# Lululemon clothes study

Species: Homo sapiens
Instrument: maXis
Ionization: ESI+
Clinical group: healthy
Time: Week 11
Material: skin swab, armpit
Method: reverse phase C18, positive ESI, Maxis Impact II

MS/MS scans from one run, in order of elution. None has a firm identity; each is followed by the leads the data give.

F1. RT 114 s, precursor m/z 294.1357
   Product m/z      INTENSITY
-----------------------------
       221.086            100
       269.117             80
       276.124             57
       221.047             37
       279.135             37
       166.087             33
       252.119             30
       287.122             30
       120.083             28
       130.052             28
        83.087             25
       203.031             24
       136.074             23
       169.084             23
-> Tentative composition C15H20NO5+. This scan alone may not settle the call. Much of the strong signal is not assigned to this ion.

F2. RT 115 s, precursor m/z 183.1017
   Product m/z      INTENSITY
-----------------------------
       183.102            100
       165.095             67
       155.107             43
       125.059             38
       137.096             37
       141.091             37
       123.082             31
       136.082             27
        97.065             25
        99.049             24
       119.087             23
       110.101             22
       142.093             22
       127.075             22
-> Likely formula C10H14O3 ([M+H]+, ion C10H15O3+).
Peak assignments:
97.065 = C6H9O+
119.087 = C9H11+
123.082 = C8H11O+
125.059 = C7H9O2+
127.075 = C7H11O2+
137.096 = C9H13O+
141.091 = C8H13O2+
155.107 = C9H15O2+
183.102 = C10H15O3+ (precursor)

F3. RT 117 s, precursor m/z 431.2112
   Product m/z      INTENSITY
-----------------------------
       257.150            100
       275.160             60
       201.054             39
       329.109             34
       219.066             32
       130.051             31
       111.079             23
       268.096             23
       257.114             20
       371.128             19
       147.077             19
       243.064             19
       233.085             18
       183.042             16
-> Formula candidates: C22H31N4O3S+, score 0.10. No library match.

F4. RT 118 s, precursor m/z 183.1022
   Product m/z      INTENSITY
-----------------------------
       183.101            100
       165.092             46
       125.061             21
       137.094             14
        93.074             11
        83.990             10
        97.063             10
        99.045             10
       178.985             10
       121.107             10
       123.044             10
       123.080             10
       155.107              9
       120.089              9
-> Likely formula C10H14O3 ([M+H]+, ion C10H15O3+).
Peak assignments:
97.063 = C6H9O+
99.045 = C5H7O2+
123.044 = C7H7O2+
123.080 = C8H11O+
125.061 = C7H9O2+
137.094 = C9H13O+
155.107 = C9H15O2+
165.092 = C10H13O2+
183.101 = C10H15O3+ (precursor)
Chance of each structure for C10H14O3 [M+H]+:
UNII-14V1A0283O, CC(=O)CCC1=CC(=O)OC1(C)C (6%)
CC1(O)COC2=C1C(=O)CCCC2 (6%)
other (88%)

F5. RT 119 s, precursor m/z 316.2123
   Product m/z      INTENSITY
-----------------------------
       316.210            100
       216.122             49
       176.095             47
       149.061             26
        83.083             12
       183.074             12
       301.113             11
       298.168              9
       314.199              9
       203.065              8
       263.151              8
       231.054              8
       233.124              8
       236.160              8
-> [M+H]+ of C16H29NO5, probably COC(=O)CCC(=O)OCCN1C(C)(C)CC(O)CC1(C)C.

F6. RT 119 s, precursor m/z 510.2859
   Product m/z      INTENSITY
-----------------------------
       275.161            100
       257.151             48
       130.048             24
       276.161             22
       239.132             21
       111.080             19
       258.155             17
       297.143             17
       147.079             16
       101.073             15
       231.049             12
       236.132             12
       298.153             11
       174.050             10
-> Small ions: 101.073 C4H9N2O+. Formula: undetermined. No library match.

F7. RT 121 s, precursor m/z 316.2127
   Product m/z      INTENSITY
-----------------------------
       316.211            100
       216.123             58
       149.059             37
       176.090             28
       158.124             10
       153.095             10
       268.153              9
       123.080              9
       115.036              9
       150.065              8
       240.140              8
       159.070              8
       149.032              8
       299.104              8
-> Tentative composition C16H30NO5+.
Peak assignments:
123.080 = C8H11O+
149.059 = C9H9O2+
176.090 = C7H14NO4+
216.123 = C10H18NO4+
268.153 = C14H22NO4+
316.211 = C16H30NO5+ (precursor)
Chance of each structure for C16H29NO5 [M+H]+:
COC(=O)CCC(=O)OCCN1C(C)(C)CC(O)CC1(C)C (38%)
C=C(CC(=O)OC)OOCCN1C(C)(C)CC(O)CC1(C)C (6%)
COC(=O)CCC(=O)OCCN1C(C)(C)CCC(O)C1(C)C (4%)
other (52%)

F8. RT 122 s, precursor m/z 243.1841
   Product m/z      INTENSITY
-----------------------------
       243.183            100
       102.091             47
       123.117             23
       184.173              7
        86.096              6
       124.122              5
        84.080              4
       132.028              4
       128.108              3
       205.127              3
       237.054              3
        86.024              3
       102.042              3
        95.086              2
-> Small ions: 86.096 C5H12N+, 86.024 C3H4NO2+, 84.080 C5H10N+. Formula: undetermined. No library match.

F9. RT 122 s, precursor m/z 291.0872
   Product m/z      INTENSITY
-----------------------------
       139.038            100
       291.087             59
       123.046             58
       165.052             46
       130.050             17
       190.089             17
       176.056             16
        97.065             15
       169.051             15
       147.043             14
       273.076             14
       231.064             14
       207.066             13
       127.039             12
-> [M+H]+ of C15H14O6, probably epicatechin, Oc1cc(O)c2c(c1)OC(c1ccc(O)c(O)c1)C(O)C2.
Peak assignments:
97.065 = C6H9O+
123.046 = C7H7O2+
127.039 = C6H7O3+
139.038 = C7H7O3+
147.043 = C9H7O2+
169.051 = C8H9O4+
207.066 = C11H11O4+
231.064 = C13H11O4+
273.076 = C15H13O5+
291.087 = C15H15O6+ (precursor)
Chance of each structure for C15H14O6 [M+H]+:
epicatechin, Oc1cc(O)c2c(c1)OC(c1ccc(O)c(O)c1)C(O)C2 (77%)
3`,4,4`,5,7-Pentahydroxyflavan, Oc1cc(O)c2c(c1)OC(c1ccc(O)c(O)c1)CC2O (5%)
Oc1cc(O)c(CC2OC2c2ccc(O)c(O)c2)c(O)c1 (4%)
other (14%)

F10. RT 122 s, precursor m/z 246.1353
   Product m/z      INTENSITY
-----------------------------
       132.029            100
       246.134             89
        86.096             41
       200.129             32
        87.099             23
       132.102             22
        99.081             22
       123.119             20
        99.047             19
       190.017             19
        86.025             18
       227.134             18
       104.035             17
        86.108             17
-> Tentative composition C11H20NO5+. This scan alone may not settle the call.
Peak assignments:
86.025 = C3H4NO2+
86.096 = C5H12N+
99.081 = C6H11O+
104.035 = C3H6NO3+
132.029 = C4H6NO4+
132.102 = C6H14NO2+
200.129 = C10H18NO3+
246.134 = C11H20NO5+ (precursor)

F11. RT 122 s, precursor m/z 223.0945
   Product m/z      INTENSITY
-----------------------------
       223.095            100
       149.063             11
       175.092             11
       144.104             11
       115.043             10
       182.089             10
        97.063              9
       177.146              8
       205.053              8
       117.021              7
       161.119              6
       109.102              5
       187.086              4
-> Tentative composition C10H16NaO4+. Another ion of the same compound would help confirm this.

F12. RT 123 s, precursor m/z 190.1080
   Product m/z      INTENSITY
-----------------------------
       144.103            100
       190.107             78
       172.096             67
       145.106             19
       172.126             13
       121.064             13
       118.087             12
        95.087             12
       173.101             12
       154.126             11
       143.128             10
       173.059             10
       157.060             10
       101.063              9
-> Composition C8H16NO4+; not identified further. This scan alone may not settle the call.
Peak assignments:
95.087 = C7H11+
118.087 = C5H12NO2+
144.103 = C7H14NO2+
172.096 = C8H14NO3+
190.107 = C8H16NO4+ (precursor)

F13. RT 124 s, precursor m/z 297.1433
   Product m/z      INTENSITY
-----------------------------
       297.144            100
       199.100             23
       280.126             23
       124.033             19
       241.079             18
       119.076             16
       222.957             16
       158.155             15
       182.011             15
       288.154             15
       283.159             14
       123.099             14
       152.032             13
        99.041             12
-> Tentative composition C12H22N2NaO5+. This scan alone may not settle the call.

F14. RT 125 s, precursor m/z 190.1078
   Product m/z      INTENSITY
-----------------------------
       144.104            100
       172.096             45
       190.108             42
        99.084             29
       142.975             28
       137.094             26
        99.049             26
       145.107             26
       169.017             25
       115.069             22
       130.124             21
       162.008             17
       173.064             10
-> Tentative composition C8H16NO4+.

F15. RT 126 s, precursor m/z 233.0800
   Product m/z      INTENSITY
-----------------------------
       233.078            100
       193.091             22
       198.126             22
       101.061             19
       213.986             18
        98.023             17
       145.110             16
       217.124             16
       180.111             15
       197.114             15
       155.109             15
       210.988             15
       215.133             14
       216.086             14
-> Tentative composition C11H14NaO4+. Another ion of the same compound would help confirm this. Much of the strong signal is not assigned to this ion.

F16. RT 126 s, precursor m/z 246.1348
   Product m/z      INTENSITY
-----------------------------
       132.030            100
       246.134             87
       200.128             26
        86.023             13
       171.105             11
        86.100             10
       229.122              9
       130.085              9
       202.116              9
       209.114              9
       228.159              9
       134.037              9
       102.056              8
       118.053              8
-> Likely formula C11H19NO5 ([M+H]+, ion C11H20NO5+). This scan alone may not settle the call.
Peak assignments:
86.023 = C3H4NO2+
102.056 = C4H8NO2+
130.085 = C6H12NO2+
132.030 = C4H6NO4+
200.128 = C10H18NO3+
246.134 = C11H20NO5+ (precursor)

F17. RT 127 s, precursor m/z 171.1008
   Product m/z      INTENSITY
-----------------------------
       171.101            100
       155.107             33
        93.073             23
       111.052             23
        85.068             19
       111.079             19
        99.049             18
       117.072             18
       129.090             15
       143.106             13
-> Tentative composition C9H15O3+. This scan alone may not settle the call.

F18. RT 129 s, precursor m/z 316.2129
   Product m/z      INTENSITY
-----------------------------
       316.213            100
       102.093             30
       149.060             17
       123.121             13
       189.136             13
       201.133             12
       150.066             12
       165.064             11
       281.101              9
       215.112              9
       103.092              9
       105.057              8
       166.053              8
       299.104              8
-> Tentative composition C16H30NO5+. This scan alone may not settle the call.

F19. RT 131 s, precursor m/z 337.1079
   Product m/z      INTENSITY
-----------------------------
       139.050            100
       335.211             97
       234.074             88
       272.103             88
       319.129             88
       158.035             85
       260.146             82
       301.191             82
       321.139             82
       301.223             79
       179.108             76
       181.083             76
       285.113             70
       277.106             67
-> Tentative composition C18H18NaO5+. Another ion of the same compound would help confirm this.

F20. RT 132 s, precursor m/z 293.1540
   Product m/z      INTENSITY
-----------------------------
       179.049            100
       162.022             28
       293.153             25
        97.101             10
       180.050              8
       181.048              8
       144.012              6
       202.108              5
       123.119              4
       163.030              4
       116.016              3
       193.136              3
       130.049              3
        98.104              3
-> [M+H]+ of C12H24N2O4S; probably S-(1-hydroxy-3-methylhexan-3-yl)-cysteinylglycine, CCCC(C)(CCO)SCC(N)C(=O)NCC(=O)O or a near isomer. Class: Carboxylic acids and derivatives.
Peak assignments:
97.101 = C7H13+
144.012 = C5H6NO2S+
162.022 = C5H8NO3S+
179.049 = C5H11N2O3S+
202.108 = C9H16NO4+
293.153 = C12H25N2O4S+ (precursor)
Chance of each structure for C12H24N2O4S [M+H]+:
S-(1-hydroxy-3-methylhexan-3-yl)-cysteinylglycine, CCCC(C)(CCO)SCC(N)C(=O)NCC(=O)O (71%)
other (29%)

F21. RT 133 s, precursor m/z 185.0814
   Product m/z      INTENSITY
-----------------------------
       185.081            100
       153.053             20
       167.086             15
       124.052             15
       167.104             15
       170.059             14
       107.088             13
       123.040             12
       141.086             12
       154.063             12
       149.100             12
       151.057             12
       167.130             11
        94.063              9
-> Composition C9H13O4+; not identified further. This scan alone may not settle the call.

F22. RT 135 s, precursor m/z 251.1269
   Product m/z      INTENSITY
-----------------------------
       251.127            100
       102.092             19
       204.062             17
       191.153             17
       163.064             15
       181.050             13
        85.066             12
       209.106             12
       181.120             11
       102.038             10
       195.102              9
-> Tentative composition C12H20NaO4+. This scan alone may not settle the call.

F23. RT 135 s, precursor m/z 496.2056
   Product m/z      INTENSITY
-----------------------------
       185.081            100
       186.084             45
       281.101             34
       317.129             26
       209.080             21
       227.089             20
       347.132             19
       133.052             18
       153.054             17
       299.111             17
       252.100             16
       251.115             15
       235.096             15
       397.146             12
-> Tentative composition C20H34NO13+.
Peak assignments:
153.054 = C8H9O3+
185.081 = C9H13O4+
209.080 = C11H13O4+
235.096 = C13H15O4+
251.115 = C10H19O7+
252.100 = C16H14NO2+
299.111 = C14H19O7+
347.132 = C15H23O9+
397.146 = C19H25O9+

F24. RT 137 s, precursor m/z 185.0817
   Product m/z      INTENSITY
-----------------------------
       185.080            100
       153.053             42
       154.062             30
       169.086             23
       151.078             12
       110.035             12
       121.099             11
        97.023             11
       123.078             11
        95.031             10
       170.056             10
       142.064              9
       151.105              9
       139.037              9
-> Tentative composition C9H13O4+. Possibly formed in the source.

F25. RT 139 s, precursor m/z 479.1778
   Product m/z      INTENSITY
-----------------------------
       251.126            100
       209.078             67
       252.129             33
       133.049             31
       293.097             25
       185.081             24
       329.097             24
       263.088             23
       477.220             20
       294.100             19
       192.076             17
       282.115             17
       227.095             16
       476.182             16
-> [M+H]+ of C20H30O13; probably Kelampayoside A, COc1cc(OC2OC(COC3OCC(O)(CO)C3O)C(O)C(O)C2O)cc(OC)c1OC or a near isomer. Class: Organooxygen compounds. This scan alone may not settle the call.
Peak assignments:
133.049 = C5H9O4+
185.081 = C9H13O4+
251.126 = C14H19O4+
Chance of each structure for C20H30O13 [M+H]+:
Kelampayoside A, COc1cc(OC2OC(COC3OCC(O)(CO)C3O)C(O)C(O)C2O)cc(OC)c1OC (22%)
COc1cc(OC2OC(COC3OCC(O)C(O)C3O)C(O)C(O)C2O)cc(OC)c1OC (3%)
other (75%)

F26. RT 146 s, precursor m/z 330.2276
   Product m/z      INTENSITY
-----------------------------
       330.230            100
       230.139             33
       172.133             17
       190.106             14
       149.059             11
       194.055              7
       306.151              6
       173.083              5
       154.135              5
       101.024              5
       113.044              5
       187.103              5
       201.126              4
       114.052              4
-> Tentative composition C17H32NO5+. This scan alone may not settle the call.
Peak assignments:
101.024 = C4H5O3+
149.059 = C9H9O2+
172.133 = C9H18NO2+
190.106 = C8H16NO4+
201.126 = C14H17O+
230.139 = C11H20NO4+
330.230 = C17H32NO5+ (precursor)

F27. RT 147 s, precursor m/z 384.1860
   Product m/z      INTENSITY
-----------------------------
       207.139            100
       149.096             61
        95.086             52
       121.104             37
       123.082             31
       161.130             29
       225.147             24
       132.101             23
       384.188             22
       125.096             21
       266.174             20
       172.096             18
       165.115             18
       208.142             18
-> Small ions: 123.082 C8H11O+. Formula: undetermined. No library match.

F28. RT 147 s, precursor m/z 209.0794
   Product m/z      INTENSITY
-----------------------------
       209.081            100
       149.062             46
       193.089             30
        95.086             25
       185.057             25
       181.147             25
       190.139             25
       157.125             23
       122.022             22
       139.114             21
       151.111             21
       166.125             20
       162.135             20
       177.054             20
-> Tentative composition C9H14NaO4+. This scan alone may not settle the call. Much of the strong signal is not assigned to this ion.

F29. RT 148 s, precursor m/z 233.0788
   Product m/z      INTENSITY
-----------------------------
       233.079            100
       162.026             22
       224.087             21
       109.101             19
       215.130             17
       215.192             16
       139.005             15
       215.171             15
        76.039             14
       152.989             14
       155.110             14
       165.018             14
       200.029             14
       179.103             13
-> Mass differences fit C5H8 to 165.018. Small ions: 76.039 C2H6NO2+. Formula: undetermined. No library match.
